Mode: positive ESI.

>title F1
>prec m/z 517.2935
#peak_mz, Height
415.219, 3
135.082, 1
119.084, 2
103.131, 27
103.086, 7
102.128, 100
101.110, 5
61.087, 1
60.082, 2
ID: Low-mass fragments fit 103.086 C4H11N2O+, 102.128 C6H16N+. Retention time: 0.6 min.

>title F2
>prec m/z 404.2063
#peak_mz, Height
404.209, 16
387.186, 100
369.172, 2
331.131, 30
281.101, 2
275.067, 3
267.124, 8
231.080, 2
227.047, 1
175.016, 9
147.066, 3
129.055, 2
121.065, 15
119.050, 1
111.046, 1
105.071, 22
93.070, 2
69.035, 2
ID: Tentative composition C22H30NO6+. Retention time: 0.6 min.

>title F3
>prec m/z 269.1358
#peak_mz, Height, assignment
269.135, 100, precursor
253.097, 1, 
251.204, 1, 
251.128, 13, 
234.118, 2, 
227.104, 1, 
209.117, 29, C12H17O3+ loss of H5NaO2
197.117, 2, C11H17O3+ loss of CH5NaO2
153.051, 3, 
149.098, 1, 
144.161, 1, 
143.156, 1, 
139.038, 2, 
135.043, 2, 
128.056, 1, 
125.106, 1, 
104.990, 1, 
ID: Tentative composition C12H22NaO5+. This ion alone may not settle the call. (p = 0.77). Retention time: 0.5 min.

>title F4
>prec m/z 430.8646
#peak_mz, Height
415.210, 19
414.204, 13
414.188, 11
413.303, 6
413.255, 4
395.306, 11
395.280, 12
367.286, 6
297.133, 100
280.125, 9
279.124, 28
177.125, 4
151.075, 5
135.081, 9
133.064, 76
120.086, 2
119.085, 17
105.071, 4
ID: Low-mass fragments fit 135.081 C9H11O+, 119.085 C9H11+. Retention time: 0.6 min.

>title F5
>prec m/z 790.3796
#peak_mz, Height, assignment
790.382, 24, precursor
454.172, 6, C21H28NO10+
453.170, 5, C29H25O5+
437.197, 2, 
432.257, 2, 
415.207, 3, 
404.206, 62, C22H30NO6+
387.180, 100, C22H27O6+
376.215, 1, 
369.172, 3, 
281.103, 4, C14H17O6+
267.122, 9, C14H19O5+
263.092, 1, 
147.059, 1, 
121.064, 5, 
105.070, 8, C8H9+
ID: Tentative composition C44H56NO12+. This ion alone may not settle the call. (p = 0.64). Retention time: 0.6 min.

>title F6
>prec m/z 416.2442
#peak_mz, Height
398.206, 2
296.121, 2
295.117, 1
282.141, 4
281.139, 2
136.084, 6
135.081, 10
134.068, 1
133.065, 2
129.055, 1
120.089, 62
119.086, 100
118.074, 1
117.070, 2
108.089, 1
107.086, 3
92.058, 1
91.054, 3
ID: Low-mass fragments fit 135.081 C9H11O+, 119.086 C9H11+. Retention time: 0.6 min.

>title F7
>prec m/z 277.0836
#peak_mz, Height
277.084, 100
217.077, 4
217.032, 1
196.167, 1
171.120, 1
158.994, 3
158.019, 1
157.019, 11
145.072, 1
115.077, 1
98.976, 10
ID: Tentative composition C16H14NaO3+. This ion alone may not settle the call. Retention time: 0.5 min.

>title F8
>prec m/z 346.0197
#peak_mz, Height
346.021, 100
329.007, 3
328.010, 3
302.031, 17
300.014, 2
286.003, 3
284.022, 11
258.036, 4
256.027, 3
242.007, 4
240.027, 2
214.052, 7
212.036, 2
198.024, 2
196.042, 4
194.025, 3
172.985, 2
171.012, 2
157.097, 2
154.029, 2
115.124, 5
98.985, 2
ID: Likely metal adduct ion. (p = 0.65). Retention time: 0.5 min.

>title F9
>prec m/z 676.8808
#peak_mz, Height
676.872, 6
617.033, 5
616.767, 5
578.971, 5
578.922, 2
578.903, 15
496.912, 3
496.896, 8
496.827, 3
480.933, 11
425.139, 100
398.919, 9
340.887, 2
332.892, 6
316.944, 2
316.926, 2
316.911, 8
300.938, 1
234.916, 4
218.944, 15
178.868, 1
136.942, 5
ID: Likely inorganic or metal-containing ion. (p = 0.80). Retention time: 0.4 min.

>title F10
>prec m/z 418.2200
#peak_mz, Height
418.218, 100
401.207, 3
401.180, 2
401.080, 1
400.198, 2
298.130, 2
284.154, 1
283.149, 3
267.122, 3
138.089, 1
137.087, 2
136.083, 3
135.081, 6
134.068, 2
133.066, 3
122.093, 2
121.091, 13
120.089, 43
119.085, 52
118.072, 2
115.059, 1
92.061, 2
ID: Low-mass fragments fit 135.081 C9H11O+, 119.085 C9H11+. Retention time: 0.6 min.

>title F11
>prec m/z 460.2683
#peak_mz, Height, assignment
460.270, 100, precursor
415.212, 81, C24H31O6+ loss of C2H7N
397.202, 2, 
295.119, 2, 
281.138, 12, C15H21O5+
147.065, 2, 
135.081, 20, C9H11O+
133.065, 2, 
129.055, 2, 
119.086, 61, C9H11+
117.070, 1, 
107.087, 3, 
91.056, 1, 
69.037, 1, 
ID: Tentative composition C26H38NO6+. (p = 0.59). Retention time: 0.5 min.

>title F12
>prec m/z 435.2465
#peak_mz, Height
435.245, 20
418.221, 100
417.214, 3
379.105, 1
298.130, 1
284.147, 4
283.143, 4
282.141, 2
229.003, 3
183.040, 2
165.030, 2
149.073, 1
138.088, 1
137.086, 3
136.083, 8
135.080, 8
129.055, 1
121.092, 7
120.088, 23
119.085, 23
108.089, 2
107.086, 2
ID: Precursor loses NH3 to 418.221. Low-mass fragments fit 119.085 C9H11+. Retention time: 0.6 min.

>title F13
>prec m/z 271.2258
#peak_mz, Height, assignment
271.227, 44, precursor
253.217, 100, C16H29O2+ loss of H2O
239.178, 4, 
239.165, 4, 
235.200, 4, 
217.197, 12, C16H25+ loss of 3 H2O
211.126, 23, 
197.108, 2, 
193.197, 2, 
188.153, 6, 
188.140, 4, 
161.140, 8, 
157.094, 5, 
139.114, 3, 
137.136, 5, 
135.127, 5, 
133.106, 3, 
123.112, 14, 
111.121, 3, 
109.099, 3, 
99.083, 10, 
83.092, 4, 
ID: C16H31O3+; most likely C16H30O3 as [M+H]+. No structure assigned. (p = 0.81). Retention time: 0.7 min.
Possible structures for C16H30O3 [M+H]+ (probability): 2-(5-decyloxolan-2-yl)acetic acid, CCCCCCCCCCC1CCC(CC(=O)O)O1, p=6%; 8-Oxohexadecanoic acid, CCCCCCCCC(=O)CCCCCCC(=O)O, p=6%; 11-Oxohexadecanoic acid, CCCCCC(=O)CCCCCCCCCC(=O)O, p=5%; other, p=83%

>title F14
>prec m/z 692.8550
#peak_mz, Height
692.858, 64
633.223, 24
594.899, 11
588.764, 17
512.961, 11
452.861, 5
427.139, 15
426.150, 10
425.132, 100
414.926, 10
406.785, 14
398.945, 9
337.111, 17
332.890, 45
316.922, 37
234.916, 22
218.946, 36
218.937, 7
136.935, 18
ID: Likely inorganic or metal-containing ion. (p = 0.65). Retention time: 0.4 min.

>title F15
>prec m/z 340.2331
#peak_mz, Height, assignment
340.234, 100, precursor
323.208, 49, C15H31O7+ loss of NH3
323.124, 9, 
305.206, 4, 
305.184, 2, 
305.164, 3, 
305.123, 5, 
287.199, 4, 
247.091, 2, 
239.134, 3, 
233.139, 22, 
221.090, 4, 
219.172, 3, 
205.114, 3, 
189.111, 7, 
117.090, 24, 
102.127, 6, 
99.045, 49, C5H7O2+
89.062, 3, 
88.113, 3, 
73.067, 3, 
55.021, 4, 
ID: C15H34NO7+; most likely C15H30O7 as [M+NH4]+. No structure assigned. Class: Carboxylic acids and derivatives. (p = 0.87). Retention time: 0.5 min.
Possible structures for C15H30O7 [M+NH4]+ (probability): CCOCCOCCOCCC(=O)OCCOCCOCC (in silico), p=20%; other, p=80%

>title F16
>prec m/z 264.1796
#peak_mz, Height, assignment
264.180, 24, precursor
247.153, 100, C12H23O5+ loss of NH3
247.078, 11, 
229.140, 15, 
222.156, 2, 
189.113, 6, 
180.112, 3, 
175.134, 4, C9H19O3+ loss of C3H7NO2
157.085, 16, 
139.076, 15, C8H11O2+
131.071, 8, C6H11O3+
117.091, 7, C6H13O2+
113.060, 92, C6H9O2+
102.969, 2, 
95.049, 5, C6H7O+
91.054, 3, 
85.068, 3, 
73.029, 5, C3H5O2+
67.056, 2, 
59.052, 17, 
57.036, 3, 
55.021, 16, 
ID: C12H26NO5+; most likely C12H22O5 as [M+NH4]+. No structure assigned. (p = 0.74). Retention time: 0.5 min.

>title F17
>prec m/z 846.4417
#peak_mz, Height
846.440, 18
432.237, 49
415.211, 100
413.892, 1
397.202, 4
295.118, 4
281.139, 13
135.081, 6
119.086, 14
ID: Low-mass fragments fit 135.081 C9H11O+, 119.086 C9H11+. Retention time: 0.6 min.

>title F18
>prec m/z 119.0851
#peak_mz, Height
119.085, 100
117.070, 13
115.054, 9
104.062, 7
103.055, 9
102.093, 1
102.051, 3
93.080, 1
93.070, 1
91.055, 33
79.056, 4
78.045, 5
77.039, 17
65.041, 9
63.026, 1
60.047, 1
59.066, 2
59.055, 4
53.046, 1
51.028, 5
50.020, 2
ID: Ion formula C9H11+; adduct and structure open. Possibly formed in the source. Retention time: 0.6 min.

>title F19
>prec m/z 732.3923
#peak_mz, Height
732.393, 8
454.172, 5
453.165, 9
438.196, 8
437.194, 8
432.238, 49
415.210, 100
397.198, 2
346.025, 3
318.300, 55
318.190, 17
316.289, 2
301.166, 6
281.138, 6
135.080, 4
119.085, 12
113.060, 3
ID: Low-mass fragments fit 119.085 C9H11+. Ranked ion formulas (unconfirmed): C39H58NO12+, score 0.14. Retention time: 0.6 min.

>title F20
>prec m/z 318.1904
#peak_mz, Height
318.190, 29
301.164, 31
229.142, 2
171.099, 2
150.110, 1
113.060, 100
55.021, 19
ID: Precursor loses NH3 to 301.164. Ranked ion formulas (unconfirmed): C15H28NO6+, score 0.77. Assuming C15H28NO6+: main product ions: 301.164 C15H25O6+, 113.060 C6H9O2+. Retention time: 0.6 min.

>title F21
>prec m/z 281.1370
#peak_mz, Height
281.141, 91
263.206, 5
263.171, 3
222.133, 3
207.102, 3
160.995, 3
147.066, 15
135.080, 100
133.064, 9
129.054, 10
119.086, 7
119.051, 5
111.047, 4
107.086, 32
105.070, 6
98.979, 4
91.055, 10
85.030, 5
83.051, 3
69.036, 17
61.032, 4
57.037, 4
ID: Precursor loses C6H10O4 to 135.080. Low-mass fragments fit 119.086 C9H11+, 107.086 C8H11+, 105.070 C8H9+, 91.055 C7H7+. Ranked ion formulas (unconfirmed): C15H21O5+, score 0.48. Retention time: 0.5 min.

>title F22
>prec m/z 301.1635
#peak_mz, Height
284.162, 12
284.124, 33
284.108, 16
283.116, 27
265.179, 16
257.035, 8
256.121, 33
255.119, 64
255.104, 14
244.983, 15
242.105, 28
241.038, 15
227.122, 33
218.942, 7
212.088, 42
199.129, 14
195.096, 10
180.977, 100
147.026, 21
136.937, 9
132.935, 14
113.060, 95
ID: Tentative composition C15H25O6+. This spectrum alone may not be enough to confirm it. Retention time: 0.6 min.

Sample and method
Species: Homo sapiens
Material: plasma
Treatment: peak exercise
Method: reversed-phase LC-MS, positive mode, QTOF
Clinical group: healthy control
Title: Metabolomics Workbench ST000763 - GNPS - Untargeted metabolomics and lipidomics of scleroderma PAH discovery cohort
